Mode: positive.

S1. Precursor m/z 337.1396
337.1381 <100> C16H21N2O6+ (precursor)
319.1277 <50>
305.1133 <31> C15H17N2O5+ (CH4O lost)
273.1147 <15>
291.1301 <14>
277.1171 <14>
305.1502 <13>
319.1642 <12>
216.1020 <12> C13H14NO2+
244.0975 <11> C14H14NO3+ (C2H7NO3 lost)
320.1143 <10> C16H18NO6+ (NH3 lost)
259.1065 <10>
292.1187 <9> C15H18NO5+ (CH3NO lost)
157.1015 <8> C12H13+
301.1113 <8>
203.1061 <8> C13H15O2+
287.1022 <8> C15H15N2O4+ (CH6O2 lost)
245.1190 <7>
232.0974 <7> C13H14NO3+
217.0842 <7>
173.0960 <7> C12H13O+
189.0913 <7> C12H13O2+
231.1133 <7> C13H15N2O2+
213.0907 <7> C14H13O2+
185.0961 <6> C13H13O+
124.0760 <6> C7H10NO+
188.1069 <6> C12H14NO+
187.1121 <6> C13H15O+
Call: Ion formula probably C16H21N2O6+. (p = 0.90). It comes off at 223 s.

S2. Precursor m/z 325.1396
325.1382 <100> C15H21N2O6+ (precursor)
307.1273 <66>
293.1136 <45> C14H17N2O5+ (CH4O lost)
308.1134 <35> C15H18NO6+ (NH3 lost)
279.1314 <27>
138.0553 <27> C7H8NO2+
261.1147 <24>
307.1656 <22>
280.1178 <21> C14H18NO5+ (CH3NO lost)
173.0965 <20> C12H13O+
265.1179 <19> C13H17N2O4+ (C2H4O2 lost)
191.1064 <19> C12H15O2+
289.1110 <19>
215.1073 <18> C14H15O2+
308.1509 <18>
201.0910 <18> C13H13O2+
275.1017 <18>
233.1151 <16>
219.0995 <16>
293.1500 <16>
170.0816 <16> C8H12NO3+
262.1086 <15> C14H16NO4+ (CH5NO2 lost)
247.1069 <15>
243.1016 <15>
290.1030 <14> C15H16NO5+ (H2O + NH3 lost)
145.1014 <14> C11H13+
187.1122 <14> C13H15O+
217.1222 <14> C14H17O2+
Call: The ion is C15H21N2O6+. This scan alone may not settle the call. (p = 0.98). It comes off at 224 s.

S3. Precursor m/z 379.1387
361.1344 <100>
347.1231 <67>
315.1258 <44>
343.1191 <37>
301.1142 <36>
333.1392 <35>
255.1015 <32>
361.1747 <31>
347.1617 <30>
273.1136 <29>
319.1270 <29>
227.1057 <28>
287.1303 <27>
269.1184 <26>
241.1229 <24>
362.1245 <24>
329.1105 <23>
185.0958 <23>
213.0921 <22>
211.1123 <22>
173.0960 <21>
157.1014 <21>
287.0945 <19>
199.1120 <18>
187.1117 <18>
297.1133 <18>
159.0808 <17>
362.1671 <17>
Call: Low-mass fragments fit 173.0960 C12H13O+, 157.1014 C12H13+. It comes off at 225 s.

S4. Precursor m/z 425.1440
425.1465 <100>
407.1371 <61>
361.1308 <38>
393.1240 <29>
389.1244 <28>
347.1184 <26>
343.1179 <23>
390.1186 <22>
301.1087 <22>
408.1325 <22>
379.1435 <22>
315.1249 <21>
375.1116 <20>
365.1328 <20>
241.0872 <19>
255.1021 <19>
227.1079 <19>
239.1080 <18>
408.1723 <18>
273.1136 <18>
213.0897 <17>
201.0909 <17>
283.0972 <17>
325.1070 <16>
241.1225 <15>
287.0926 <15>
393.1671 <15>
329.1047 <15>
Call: Ion formula probably C20H25O10+. This scan alone may not settle the call. It comes off at 225 s.

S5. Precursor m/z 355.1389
337.1352 <100>
323.1232 <72>
338.1250 <68>
291.1245 <64>
231.1012 <61> C14H15O3+
319.1196 <53>
259.0959 <47>
320.1155 <46>
277.1126 <44>
203.1068 <41> C13H15O2+
273.1129 <39> C16H17O4+ (CH6O4 lost)
189.0912 <38> C12H13O2+
217.0856 <37> C13H13O3+
245.1173 <37> C15H17O3+
309.1367 <36>
173.0966 <34> C12H13O+
295.1273 <34>
292.1195 <34>
301.1082 <34> C17H17O5+ (3 H2O lost)
175.0756 <33> C11H11O2+
157.1012 <31> C12H13+
305.1108 <31>
213.0911 <31> C14H13O2+
227.1068 <30> C15H15O2+
159.0806 <30> C11H11O+
185.0962 <30> C13H13O+
291.0876 <30> C15H15O6+ (C2H8O2 lost)
187.1116 <28> C13H15O+
Call: C17H23O8+; most likely C17H22O8 as [M+H]+. No structure assigned. (p = 0.93). It comes off at 226 s.

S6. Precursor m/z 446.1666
411.1250 <100>
365.1234 <96> C18H21O8+ (CH7NO3 lost)
393.1147 <88>
347.1128 <59> C18H19O7+ (CH9NO4 lost)
333.0974 <58> C17H17O7+
351.1071 <52> C17H19O8+ (C2H9NO3 lost)
319.1177 <52> C17H19O6+
383.1337 <50> C18H23O9+ (CH5NO2 lost)
305.1026 <44> C16H17O6+
287.0924 <42> C16H15O5+
375.1037 <39>
379.1016 <38>
215.1070 <36> C14H15O2+
429.1354 <34>
405.1133 <32>
393.1569 <32>
337.1288 <32> C17H21O7+
375.1484 <31>
361.0922 <30> C18H17O8+ (CH11NO3 lost)
347.1511 <30>
259.0971 <29>
397.1098 <29>
291.1234 <29> C16H19O5+
205.0859 <29> C12H13O3+
315.0870 <28> C17H15O6+
229.0871 <28> C14H13O3+
217.0862 <28> C13H13O3+
329.1398 <28>
Call: Ion formula probably C19H28NO11+. (p = 0.69). It comes off at 226 s.

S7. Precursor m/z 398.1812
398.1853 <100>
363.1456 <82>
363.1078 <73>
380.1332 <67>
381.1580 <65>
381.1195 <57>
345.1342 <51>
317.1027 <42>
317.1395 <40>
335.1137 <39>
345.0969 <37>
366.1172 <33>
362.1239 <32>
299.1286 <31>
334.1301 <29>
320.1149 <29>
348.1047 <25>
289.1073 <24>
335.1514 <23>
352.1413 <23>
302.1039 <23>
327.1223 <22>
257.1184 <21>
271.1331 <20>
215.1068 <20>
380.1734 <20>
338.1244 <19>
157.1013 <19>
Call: Low-mass fragments fit 157.1013 C12H13+. It comes off at 226 s.

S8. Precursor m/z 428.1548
393.1188 <100> C19H21O9+ (H2O + NH3 lost)
411.1240 <58>
365.1240 <48> C18H21O8+ (CH5NO2 lost)
347.1131 <46> C18H19O7+ (CH7NO3 lost)
375.1452 <46>
375.1069 <45> C19H19O8+ (2 H2O + NH3 lost)
393.1568 <45>
329.1028 <35> C18H17O6+ (CH9NO4 lost)
329.1392 <32>
287.0923 <29> C16H15O5+
319.1182 <27> C17H19O6+
301.1081 <27> C17H17O5+
357.1344 <26>
273.1130 <26> C16H17O4+
243.1017 <23> C15H15O3+
410.1381 <23>
259.0967 <23> C15H15O4+
315.1230 <23> C18H19O5+
333.0974 <22> C17H17O7+ (C2H9NO3 lost)
255.1017 <22> C16H15O3+
347.1498 <21>
428.1492 <20>
315.0865 <20> C17H15O6+
287.1283 <19> C17H19O4+
215.1075 <19> C14H15O2+
271.0970 <19> C16H15O4+
269.1185 <17> C17H17O3+
364.1412 <17>
Call: C19H26NO10+; most likely C19H22O10 as [M+NH4]+. No structure assigned. (p = 0.86). It comes off at 228 s.

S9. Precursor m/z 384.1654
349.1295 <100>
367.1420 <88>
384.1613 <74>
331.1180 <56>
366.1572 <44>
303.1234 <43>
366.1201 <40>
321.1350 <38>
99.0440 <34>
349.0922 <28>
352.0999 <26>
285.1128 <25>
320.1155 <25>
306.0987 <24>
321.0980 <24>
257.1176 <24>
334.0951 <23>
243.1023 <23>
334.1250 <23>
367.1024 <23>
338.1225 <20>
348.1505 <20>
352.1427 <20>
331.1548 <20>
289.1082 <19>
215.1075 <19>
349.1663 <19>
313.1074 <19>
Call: Neutral losses: H2O + NH3 to 349.1295. Low-mass fragments fit 99.0440 C5H7O2+. It comes off at 228 s.

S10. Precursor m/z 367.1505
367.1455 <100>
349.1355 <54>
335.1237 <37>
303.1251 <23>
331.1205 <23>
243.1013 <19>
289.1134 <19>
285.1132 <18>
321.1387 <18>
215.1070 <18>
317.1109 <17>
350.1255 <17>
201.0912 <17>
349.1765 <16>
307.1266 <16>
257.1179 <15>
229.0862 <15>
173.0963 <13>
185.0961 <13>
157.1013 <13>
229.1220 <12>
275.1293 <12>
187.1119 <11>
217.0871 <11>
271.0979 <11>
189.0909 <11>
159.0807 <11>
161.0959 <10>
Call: Neutral losses: CH4O to 335.1237. Low-mass fragments fit 161.0959 C11H13O+, 157.1013 C12H13+. It comes off at 229 s.

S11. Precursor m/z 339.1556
339.1554 <100> C16H23N2O6+ (precursor)
321.1432 <41>
307.1296 <35> C15H19N2O5+ (CH4O lost)
322.1285 <33> C16H20NO6+ (NH3 lost)
303.1258 <18>
173.0961 <16> C12H13O+
275.1259 <16>
187.1118 <15> C13H15O+
294.1336 <15> C15H20NO5+ (CH3NO lost)
279.1347 <15> C14H19N2O4+ (C2H4O2 lost)
289.1165 <14>
293.1023 <13> C15H17O6+ (CH6N2 lost)
229.1227 <13> C15H17O2+
293.1437 <13>
276.1233 <13> C15H18NO4+ (CH5NO2 lost)
275.0919 <13> C15H15O5+ (CH8N2O lost)
215.1062 <13> C14H15O2+
321.1014 <12>
261.1201 <12>
304.1178 <12> C16H18NO5+ (H2O + NH3 lost)
229.0864 <12> C14H13O3+
145.1014 <11> C11H13+
201.0912 <11> C13H13O2+
262.1078 <11> C14H16NO4+ (C2H7NO2 lost)
257.1184 <11>
247.0981 <11>
189.0910 <11> C12H13O2+
161.0961 <10> C11H13O+
Call: Ion formula probably C16H23N2O6+. (p = 0.65). It comes off at 230 s.

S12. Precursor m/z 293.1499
293.1512 <100> C15H21N2O4+ (precursor)
206.1043 <15>
275.1383 <13>
204.1386 <11> C13H18NO+ (C2H3NO3 lost)
248.1287 <10> C14H18NO3+ (CH3NO lost)
276.1228 <9> C15H18NO4+ (NH3 lost)
261.1238 <8> C14H17N2O3+ (CH4O lost)
247.1438 <8> C14H19N2O2+ (CH2O2 lost)
202.1226 <6> C13H16NO+ (C2H5NO3 lost)
275.1015 <6>
163.0870 <5> C9H11N2O+
124.0759 <5> C7H10NO+
249.1602 <4> C14H21N2O2+ (CO2 lost)
176.1070 <4> C11H14NO+
187.1114 <4> C13H15O+
233.1323 <4>
230.1177 <3> C14H16NO2+ (CH5NO2 lost)
261.0882 <3>
229.1212 <3>
159.0806 <3> C11H11O+
159.1170 <3> C12H15+
173.0956 <3> C12H13O+
247.0981 <2>
145.1016 <2> C11H13+
161.0964 <2> C11H13O+
201.0902 <2>
219.1136 <2> C12H15N2O2+ (C3H6O2 lost)
232.1326 <2> C14H18NO2+ (CH3NO2 lost)
Call: The ion is C15H21N2O4+. (p = 0.98). It comes off at 231 s.
Chance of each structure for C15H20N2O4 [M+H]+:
- Bripiodionen, CC(C)C1OC(=C2C(=O)C(CC(N)=O)N=C2O)C=CC1C 0.16
- Epiderstatin, CC1CC(C)C(O)=NC1=CC(=O)CC1CC(=O)N=C(O)C1 0.13
- CC1CC(C)C(O)=C(C(=N)CC2CC(=O)NC(=O)C2)C1=O 0.04
- other 0.67

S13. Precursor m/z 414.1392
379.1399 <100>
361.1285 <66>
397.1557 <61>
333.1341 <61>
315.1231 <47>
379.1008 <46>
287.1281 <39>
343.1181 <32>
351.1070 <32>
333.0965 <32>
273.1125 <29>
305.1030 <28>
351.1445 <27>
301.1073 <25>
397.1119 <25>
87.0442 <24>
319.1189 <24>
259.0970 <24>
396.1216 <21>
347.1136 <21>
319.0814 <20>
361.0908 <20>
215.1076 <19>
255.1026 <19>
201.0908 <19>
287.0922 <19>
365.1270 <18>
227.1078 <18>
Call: C18H24NO10+; most likely C18H20O10 as [M+NH4]+. No structure assigned. It comes off at 231 s.

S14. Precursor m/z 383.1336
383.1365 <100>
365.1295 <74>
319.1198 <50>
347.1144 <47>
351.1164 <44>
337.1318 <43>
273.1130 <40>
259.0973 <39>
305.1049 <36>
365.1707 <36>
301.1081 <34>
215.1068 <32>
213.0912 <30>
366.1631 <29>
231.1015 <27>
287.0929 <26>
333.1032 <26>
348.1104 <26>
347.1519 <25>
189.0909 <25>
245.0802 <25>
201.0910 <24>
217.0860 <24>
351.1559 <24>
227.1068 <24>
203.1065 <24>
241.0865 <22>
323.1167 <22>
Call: Ion formula probably C18H23O9+. This scan alone may not settle the call. It comes off at 233 s.

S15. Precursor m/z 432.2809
89.0599 <100> C4H9O2+
133.0861 <63> C6H13O3+
177.1125 <18> C8H17O4+
415.2538 <17> C18H39O10+ (NH3 lost)
351.1076 <8>
397.1573 <8>
379.1423 <8>
397.1121 <7>
87.0443 <6> C4H7O2+
351.1450 <6>
369.1147 <5>
319.1182 <5>
333.1342 <5>
379.0951 <5>
361.1286 <5>
337.0916 <5>
259.0973 <5>
273.1126 <4>
365.1248 <4>
319.0815 <4>
305.1023 <4>
291.1238 <4>
347.1139 <4>
277.1083 <4>
301.1077 <4>
337.1290 <4>
323.1122 <3>
291.0870 <3>
Call: Likely Nonaethylene glycol, OCCOCCOCCOCCOCCOCCOCCOCCOCCO or a close isomer (C18H38O10, [M+NH4]+). Likely class: Organooxygen compounds. (p = 0.84). It comes off at 234 s.
Chance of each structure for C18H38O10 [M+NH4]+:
- Nonaethylene glycol, OCCOCCOCCOCCOCCOCCOCCOCCOCCO 0.46
- other 0.54

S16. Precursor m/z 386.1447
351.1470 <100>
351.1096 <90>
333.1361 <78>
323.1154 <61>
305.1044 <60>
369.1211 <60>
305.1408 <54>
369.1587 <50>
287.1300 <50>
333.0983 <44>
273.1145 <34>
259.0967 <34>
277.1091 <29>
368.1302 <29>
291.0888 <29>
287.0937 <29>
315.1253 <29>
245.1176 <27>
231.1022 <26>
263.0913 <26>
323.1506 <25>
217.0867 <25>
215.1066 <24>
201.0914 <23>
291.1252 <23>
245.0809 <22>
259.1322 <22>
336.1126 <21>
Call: Ion formula probably C17H24NO9+. This ion alone may not settle the call. It comes off at 234 s.

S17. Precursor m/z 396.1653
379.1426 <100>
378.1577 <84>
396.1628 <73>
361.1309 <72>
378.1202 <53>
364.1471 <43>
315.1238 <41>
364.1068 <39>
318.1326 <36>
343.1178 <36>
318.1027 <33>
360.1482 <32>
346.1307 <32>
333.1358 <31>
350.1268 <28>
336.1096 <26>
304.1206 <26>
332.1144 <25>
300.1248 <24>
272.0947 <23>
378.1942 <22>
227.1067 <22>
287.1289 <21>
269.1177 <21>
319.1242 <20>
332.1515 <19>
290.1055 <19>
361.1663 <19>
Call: The ion is C19H26NO8+. This scan alone may not settle the call. It comes off at 237 s.

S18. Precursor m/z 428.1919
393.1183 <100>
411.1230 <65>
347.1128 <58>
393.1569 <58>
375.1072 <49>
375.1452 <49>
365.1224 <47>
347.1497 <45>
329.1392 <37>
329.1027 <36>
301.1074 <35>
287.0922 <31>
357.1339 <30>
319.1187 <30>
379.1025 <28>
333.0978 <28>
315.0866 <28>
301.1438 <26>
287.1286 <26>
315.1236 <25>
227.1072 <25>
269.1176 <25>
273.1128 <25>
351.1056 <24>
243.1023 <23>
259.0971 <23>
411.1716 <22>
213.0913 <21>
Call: C20H30NO9+; most likely C20H26O9 as [M+NH4]+. No structure assigned. It comes off at 240 s.

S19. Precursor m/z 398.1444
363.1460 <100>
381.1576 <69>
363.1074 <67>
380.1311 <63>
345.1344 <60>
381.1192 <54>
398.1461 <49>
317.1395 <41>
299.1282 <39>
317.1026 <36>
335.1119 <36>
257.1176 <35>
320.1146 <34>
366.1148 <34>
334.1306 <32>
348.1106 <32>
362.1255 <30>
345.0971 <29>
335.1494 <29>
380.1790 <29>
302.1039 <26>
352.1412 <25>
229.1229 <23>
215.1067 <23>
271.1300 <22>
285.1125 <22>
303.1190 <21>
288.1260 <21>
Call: Ion formula probably C18H24NO9+. It comes off at 241 s.

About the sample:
Source given for the study: environmental samples
Acquired on: Q Exactive
Preparation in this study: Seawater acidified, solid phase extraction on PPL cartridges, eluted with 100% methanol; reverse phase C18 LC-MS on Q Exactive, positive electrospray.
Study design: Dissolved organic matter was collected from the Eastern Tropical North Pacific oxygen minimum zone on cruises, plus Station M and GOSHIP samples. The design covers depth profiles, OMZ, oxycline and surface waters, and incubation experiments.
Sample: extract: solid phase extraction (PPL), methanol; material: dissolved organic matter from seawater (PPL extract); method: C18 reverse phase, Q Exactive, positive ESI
Dataset: Lab ETNP 2017 and 2018
Tags: DOM, marine metabolomes
